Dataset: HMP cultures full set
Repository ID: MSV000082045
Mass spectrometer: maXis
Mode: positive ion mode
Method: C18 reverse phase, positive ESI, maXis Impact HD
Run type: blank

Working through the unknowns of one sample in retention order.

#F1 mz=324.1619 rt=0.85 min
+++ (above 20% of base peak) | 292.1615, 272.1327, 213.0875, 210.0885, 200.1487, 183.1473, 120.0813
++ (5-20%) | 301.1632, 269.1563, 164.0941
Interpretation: Best ion formula, uncertain: C20H22NO3+. A better scan would help confirm this. Much of the strong signal is not assigned to this ion.

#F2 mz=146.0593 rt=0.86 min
+++ (above 20% of base peak) | 146.0594 [C9H8NO+ precursor], 118.0645 [C8H8N+ loss of CO]
++ (5-20%) | 144.0772, 117.0582
+ (below 5%) | 91.0514
Interpretation: Best ion formula, uncertain: C9H8NO+. A better scan would help confirm this.

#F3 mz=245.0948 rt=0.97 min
+++ (above 20% of base peak) | 197.0914 [C9H13N2O3+ loss of CH4S], 141.0648 [C6H9N2O2+ loss of C4H8OS]
++ (5-20%) | 245.0935 [C10H17N2O3S+ precursor], 198.0944, 147.0754 [C5H11N2O3+ loss of C5H6S], 86.0943
+ (below 5%) | 86.0599 [C4H8NO+ loss of C6H9NO2S]
Interpretation: [M+H]+ of C10H16N2O3S; a weak lead is CSCCC1NC(=O)C2CC(O)CN2C1=O or something close to it. Class: Carboxylic acids and derivatives.
Candidates for C10H16N2O3S [M+H]+, with the chance of each: CSCCC1NC(=O)C2CC(O)CN2C1=O: 0.60; not listed: 0.40

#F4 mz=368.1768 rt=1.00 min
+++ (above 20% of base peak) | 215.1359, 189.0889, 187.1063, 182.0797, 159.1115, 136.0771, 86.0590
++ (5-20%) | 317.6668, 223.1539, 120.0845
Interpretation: By mass alone: 86.0590 C4H8NO+. No formula scored well. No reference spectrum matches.

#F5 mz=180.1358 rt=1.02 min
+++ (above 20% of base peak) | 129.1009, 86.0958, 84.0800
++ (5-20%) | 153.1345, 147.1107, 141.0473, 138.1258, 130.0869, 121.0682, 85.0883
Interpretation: Neutral losses: C2H2O to 138.1258. By mass alone: 86.0958 C5H12N+, 84.0800 C5H10N+. No formula scored well. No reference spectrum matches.

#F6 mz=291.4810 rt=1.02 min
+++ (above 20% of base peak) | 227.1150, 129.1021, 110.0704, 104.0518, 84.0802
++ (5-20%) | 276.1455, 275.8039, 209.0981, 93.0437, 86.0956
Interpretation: By mass alone: 86.0956 C5H12N+, 84.0802 C5H10N+. No formula scored well. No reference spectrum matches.

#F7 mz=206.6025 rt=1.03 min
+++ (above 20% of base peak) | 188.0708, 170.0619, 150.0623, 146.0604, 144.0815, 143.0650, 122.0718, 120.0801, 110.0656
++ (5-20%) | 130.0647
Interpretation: No formula scored well. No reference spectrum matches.

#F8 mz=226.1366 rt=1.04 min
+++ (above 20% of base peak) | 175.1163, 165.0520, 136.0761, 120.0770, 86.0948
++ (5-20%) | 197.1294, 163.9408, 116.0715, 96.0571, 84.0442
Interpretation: By mass alone: 86.0948 C5H12N+. No formula scored well. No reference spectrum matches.

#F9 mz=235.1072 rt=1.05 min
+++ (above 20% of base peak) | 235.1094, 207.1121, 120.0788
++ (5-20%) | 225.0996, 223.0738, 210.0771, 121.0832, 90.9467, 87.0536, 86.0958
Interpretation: Neutral losses: CO to 207.1121. By mass alone: 87.0536 C3H7N2O+, 86.0958 C5H12N+. No formula scored well. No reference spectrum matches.

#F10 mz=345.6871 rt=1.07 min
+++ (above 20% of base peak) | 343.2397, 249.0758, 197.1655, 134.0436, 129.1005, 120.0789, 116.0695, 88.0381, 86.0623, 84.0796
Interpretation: By mass alone: 116.0695 C5H10NO2+, 88.0381 C3H6NO2+, 84.0796 C5H10N+. No formula scored well. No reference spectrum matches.

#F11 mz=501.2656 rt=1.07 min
+++ (above 20% of base peak) | 499.2619, 412.2174 [C18H30N5O6+ loss of C3H7NO2], 374.2023 [C15H28N5O6+ loss of C6H9NO2], 373.2099, 299.1344 [C12H19N4O5+], 264.1346, 171.0764 [C7H11N2O3+], 143.1171 [C7H15N2O+], 143.0794, 86.0594 [C4H8NO+]
Interpretation: C21H37N6O8+; most likely C21H36N6O8 as [M+H]+. No structure assigned.

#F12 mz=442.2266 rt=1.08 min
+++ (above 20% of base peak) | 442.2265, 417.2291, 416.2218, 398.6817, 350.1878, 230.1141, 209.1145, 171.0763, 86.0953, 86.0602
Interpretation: By mass alone: 86.0953 C5H12N+, 86.0602 C4H8NO+. No formula scored well. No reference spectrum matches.

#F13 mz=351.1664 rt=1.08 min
+++ (above 20% of base peak) | 280.1267 [C13H18N3O4+ loss of C3H5NO], 244.1695, 223.1111, 201.1187, 177.0940, 173.1265 [C8H17N2O2+ loss of C8H6N2O3], 166.0846 [C9H12NO2+ loss of C7H11N3O3], 130.0663, 129.0631, 120.0800
Interpretation: C16H23N4O5+; most likely C16H22N4O5 as [M+H]+. No structure assigned.
Candidates for C16H22N4O5 [M+H]+, with the chance of each: CC(N)C(=O)NCC(=O)NCC(=O)NC(Cc1ccccc1)C(=O)O (in silico): 0.11; Gln-Gly-Phe, NC(=O)CCC(N)C(=O)NCC(=O)NC(Cc1ccccc1)C(=O)O: 0.07; Ala-Asn-Phe, CC(N)C(=O)NC(CC(N)=O)C(=O)NC(Cc1ccccc1)C(=O)O: 0.05; not listed: 0.77

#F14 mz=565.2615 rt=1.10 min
+++ (above 20% of base peak) | 332.1689, 331.1602 [C13H23N4O6+], 185.0926 [C11H11N3+•], 136.0764
++ (5-20%) | 565.2647 [C25H37N6O9+ precursor], 235.1067 [C12H15N2O3+], 234.1083 [C8H16N3O5+], 157.0947, 130.0495 [C5H8NO3+], 107.0503
Interpretation: C25H37N6O9+; most likely C25H36N6O9 as [M+H]+. No structure assigned. Class: Polypeptides. A better scan would help confirm this.
Candidates for C25H36N6O9 [M+H]+, with the chance of each: CC(N)C(=O)NC(Cc1ccc(O)cc1)C(=O)N1CCCC1C(=O)NC(CO)C(=O)NCC(=O)NC(C)C(=O)O (in silico): 0.09; CC(NC(=O)CNC(=O)C(CO)NC(=O)C1CCCN1C(=O)C(C)NC(=O)C(N)Cc1ccc(O)cc1)C(=O)O (in silico): 0.03; not listed: 0.88

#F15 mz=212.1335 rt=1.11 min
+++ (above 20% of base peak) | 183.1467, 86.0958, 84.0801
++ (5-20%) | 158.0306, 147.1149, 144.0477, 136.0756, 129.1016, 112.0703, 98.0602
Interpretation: No formula scored well. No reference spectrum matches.

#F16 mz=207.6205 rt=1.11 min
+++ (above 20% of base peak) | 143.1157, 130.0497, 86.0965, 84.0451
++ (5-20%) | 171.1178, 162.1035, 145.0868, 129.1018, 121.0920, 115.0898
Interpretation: No formula scored well. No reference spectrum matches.

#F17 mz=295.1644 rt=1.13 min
+++ (above 20% of base peak) | 86.0955 [C5H12N+]
++ (5-20%) | 295.1617 [C15H23N2O4+ precursor], 182.0803 [C9H12NO3+ loss of C6H11NO], 166.0851 [C9H12NO2+ loss of C6H11NO2], 165.0522, 136.0754 [C8H10NO+ loss of C7H13NO3], 120.0788, 101.0706 [C4H9N2O+ loss of C11H14O3]
+ (below 5%) | 129.0684 [C10H9+ loss of C5H14N2O4], 87.1008
Interpretation: [M+H]+ of C15H22N2O4; a weak lead is H-Leu-Tyr-OH, CC(C)CC(N)C(=O)NC(Cc1ccc(O)cc1)C(=O)O or something close to it. Class: Carboxylic acids and derivatives.
Candidates for C15H22N2O4 [M+H]+, with the chance of each: H-Leu-Tyr-OH, CC(C)CC(N)C(=O)NC(Cc1ccc(O)cc1)C(=O)O: 0.66; Ile-Tyr, CCC(C)C(N)C(=O)NC(Cc1ccc(O)cc1)C(=O)O: 0.12; not listed: 0.22

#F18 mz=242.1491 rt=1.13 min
+++ (above 20% of base peak) | 226.1254, 225.1236 [C11H17N2O3+ loss of NH3], 197.1271 [C10H17N2O2+ loss of CH3NO], 86.0956 [C5H12N+ loss of C6H8N2O3], 84.0429 [C4H6NO+ loss of C7H14N2O2]
++ (5-20%) | 242.1516, 198.1276, 141.1031, 87.0995
+ (below 5%) | 129.0643 [C5H9N2O2+ loss of C6H11NO]
Interpretation: [M+H]+ of C11H19N3O3; a weak lead is CC(C)CC1NC(=O)C(CCC(N)=O)NC1=O or something close to it. Class: Carboxylic acids and derivatives.
Candidates for C11H19N3O3 [M+H]+, with the chance of each: CC(C)CC1NC(=O)C(CCC(N)=O)NC1=O: 0.61; 3-(5-butan-2-yl-3,6-dioxopiperazin-2-yl)propanamide, CCC(C)C1NC(=O)C(CCC(N)=O)NC1=O (in silico): 0.03; not listed: 0.36

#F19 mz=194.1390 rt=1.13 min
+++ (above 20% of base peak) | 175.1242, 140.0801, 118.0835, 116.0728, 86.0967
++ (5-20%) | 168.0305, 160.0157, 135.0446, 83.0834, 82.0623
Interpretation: Best ion formula, uncertain: C8H20NO4+. A better scan would help confirm this. Much of the strong signal is not assigned to this ion.

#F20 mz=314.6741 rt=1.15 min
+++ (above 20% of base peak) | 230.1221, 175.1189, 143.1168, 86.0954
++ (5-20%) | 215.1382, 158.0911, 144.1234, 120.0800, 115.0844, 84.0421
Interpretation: By mass alone: 86.0954 C5H12N+. No formula scored well. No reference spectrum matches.

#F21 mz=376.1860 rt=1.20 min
+++ (above 20% of base peak) | 261.1226 [C14H17N2O3+ loss of C5H9NO2], 233.1275 [C13H17N2O2+ loss of C6H9NO3], 136.0736, 116.0694 [C5H10NO2+]
++ (5-20%) | 376.1806 [C19H26N3O5+ precursor], 312.1942, 279.1318 [C14H19N2O4+ loss of C5H7NO], 262.1252, 234.1275 [C17H16N+ loss of C2H10N2O5], 84.0797 [C5H10N+]
Interpretation: Likely Pro-Tyr-Pro, O=C(NC(Cc1ccc(O)cc1)C(=O)N1CCCC1C(=O)O)C1CCCN1 or a close isomer (C19H25N3O5, [M+H]+).
Candidates for C19H25N3O5 [M+H]+, with the chance of each: Pro-Tyr-Pro, O=C(NC(Cc1ccc(O)cc1)C(=O)N1CCCC1C(=O)O)C1CCCN1: 0.71; not listed: 0.29

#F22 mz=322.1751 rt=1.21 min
+++ (above 20% of base peak) | 247.1441 [C14H19N2O2+ loss of C2H5NO2], 223.1077 [C11H15N2O3+ loss of C5H9NO], 219.1488 [C13H19N2O+ loss of C3H5NO3], 120.0801
++ (5-20%) | 224.1101, 220.1536, 121.0842
Interpretation: Likely Val-Phe-Gly, CC(C)C(N)C(=O)NC(Cc1ccccc1)C(=O)NCC(=O)O or a close isomer (C16H23N3O4, [M+H]+). Class: Polypeptides.
Candidates for C16H23N3O4 [M+H]+, with the chance of each: Val-Phe-Gly, CC(C)C(N)C(=O)NC(Cc1ccccc1)C(=O)NCC(=O)O: 0.77; not listed: 0.23

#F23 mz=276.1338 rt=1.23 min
+++ (above 20% of base peak) | 259.1051 [C14H15N2O3+ loss of NH3], 231.1104 [C13H15N2O2+ loss of CH3NO], 120.0798
++ (5-20%) | 276.1375, 260.1022 [C13H14N3O3+ loss of CH4], 222.7426, 211.7630, 136.0763, 121.0812, 84.0444 [C4H6NO+ loss of C10H12N2O2]
Interpretation: C14H18N3O3+; most likely C14H17N3O3 as [M+H]+. No structure assigned.

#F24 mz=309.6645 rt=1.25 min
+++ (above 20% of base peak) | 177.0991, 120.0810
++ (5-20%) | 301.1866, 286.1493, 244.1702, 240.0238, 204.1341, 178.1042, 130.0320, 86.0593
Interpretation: By mass alone: 86.0593 C4H8NO+. No formula scored well. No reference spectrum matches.

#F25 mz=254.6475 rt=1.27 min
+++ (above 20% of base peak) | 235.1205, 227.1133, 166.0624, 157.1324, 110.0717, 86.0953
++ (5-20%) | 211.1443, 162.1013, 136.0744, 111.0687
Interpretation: No formula scored well. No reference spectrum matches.

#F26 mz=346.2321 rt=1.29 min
+++ (above 20% of base peak) | 199.1791 [C11H23N2O+ loss of C5H9NO4], 175.1067 [C7H15N2O3+ loss of C9H17NO2], 171.1124 [C8H15N2O2+ loss of C8H17NO3], 143.1169 [C7H15N2O+], 86.0953 [C5H12N+]
++ (5-20%) | 270.1807 [C13H24N3O3+ loss of C3H8O2], 227.1739 [C12H23N2O2+ loss of C4H9NO3], 189.1233 [C8H17N2O3+ loss of C8H15NO2], 129.1005, 75.0531
Interpretation: Best ion formula, uncertain: C16H32N3O5+.

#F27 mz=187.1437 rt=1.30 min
+++ (above 20% of base peak) | 129.1017, 86.0954 [C5H12N+ loss of C4H7NO2], 84.0782
++ (5-20%) | 146.1279, 145.9261, 142.0641, 132.0999, 130.1046, 87.0992
+ (below 5%) | 116.9704
Interpretation: C9H19N2O2+; most likely C9H18N2O2 as [M+H]+. No structure assigned. A better scan would help confirm this.

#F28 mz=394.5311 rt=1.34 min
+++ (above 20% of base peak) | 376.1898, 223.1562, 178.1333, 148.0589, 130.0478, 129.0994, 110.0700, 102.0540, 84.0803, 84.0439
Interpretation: By mass alone: 102.0540 C4H8NO2+, 84.0803 C5H10N+, 84.0439 C4H6NO+. No formula scored well. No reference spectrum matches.

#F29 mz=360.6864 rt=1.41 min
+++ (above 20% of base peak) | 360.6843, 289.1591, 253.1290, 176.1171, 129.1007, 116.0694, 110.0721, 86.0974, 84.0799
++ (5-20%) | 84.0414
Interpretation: By mass alone: 116.0694 C5H10NO2+, 84.0799 C5H10N+. No formula scored well. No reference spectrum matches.

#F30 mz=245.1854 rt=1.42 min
+++ (above 20% of base peak) | 86.0959 [C5H12N+ loss of C7H13NO3]
++ (5-20%) | 245.1869 [C12H25N2O3+ precursor], 87.1001
+ (below 5%) | 132.0984, 84.0815 [C5H10N+ loss of C7H15NO3]
Interpretation: C12H25N2O3+; most likely C12H24N2O3 as [M+H]+. No structure assigned. Class: Carboxylic acids and derivatives. A better scan would help confirm this.
Candidates for C12H24N2O3 [M+H]+, with the chance of each: Leucylleucine, CC(C)CC(N)C(=O)NC(CC(C)C)C(=O)O: 0.09; H-Leu-Ile-OH, CCC(C)C(NC(=O)C(N)CC(C)C)C(=O)O: 0.08; H-Ile-Leu-OH, CCC(C)C(N)C(=O)NC(CC(C)C)C(=O)O: 0.04; not listed: 0.79
